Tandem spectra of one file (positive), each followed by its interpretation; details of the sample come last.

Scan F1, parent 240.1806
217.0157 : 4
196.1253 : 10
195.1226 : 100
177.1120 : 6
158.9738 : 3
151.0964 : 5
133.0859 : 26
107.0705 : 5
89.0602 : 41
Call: Likely 3,6,9,12-Tetraoxatetradecan-1-ol, CCOCCOCCOCCOCCO (C10H22O5, [M+NH4]+). Class: Organooxygen compounds. (p = 0.73). It comes off at 37 s.
Peak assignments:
- 195.1226: C8H19O5+ (loss of C2H7N)
- 177.1120: C8H17O4+ (loss of C2H9NO)
- 151.0964: C6H15O4+ (piece *OCCOCCOCCO)
- 107.0705: C4H11O3+ (piece *OCCOCCO)
- 89.0602: C4H9O2+
Possible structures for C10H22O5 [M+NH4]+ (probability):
- 0.73 3,6,9,12-Tetraoxatetradecan-1-ol, CCOCCOCCOCCOCCO
- 0.27 other

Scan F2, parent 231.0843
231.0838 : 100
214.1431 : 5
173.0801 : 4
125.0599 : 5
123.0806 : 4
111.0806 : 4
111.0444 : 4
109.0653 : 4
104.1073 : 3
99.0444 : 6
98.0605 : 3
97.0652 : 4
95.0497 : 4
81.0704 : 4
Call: Best ion formula, uncertain: C8H16NaO6+. Another ion of the same compound would help confirm this. It comes off at 37 s.

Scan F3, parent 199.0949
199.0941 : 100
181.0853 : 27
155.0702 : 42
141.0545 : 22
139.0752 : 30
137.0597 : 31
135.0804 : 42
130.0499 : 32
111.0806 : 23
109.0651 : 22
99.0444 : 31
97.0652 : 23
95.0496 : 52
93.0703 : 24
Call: Neutral losses: H2O to 181.0853. Small ions: 155.0702 C8H11O3+, 141.0545 C7H9O3+, 130.0499 C5H8NO3+, 111.0806 C7H11O+, 109.0651 C7H9O+, 99.0444 C5H7O2+. It comes off at 37 s.

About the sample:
Source given for the study: drinking fountain
Mass spectrometer: Q Exactive
Preparation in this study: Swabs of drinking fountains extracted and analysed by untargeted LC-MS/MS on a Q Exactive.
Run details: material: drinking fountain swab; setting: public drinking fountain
Project: Wide MS Course Human Habitat Group 5
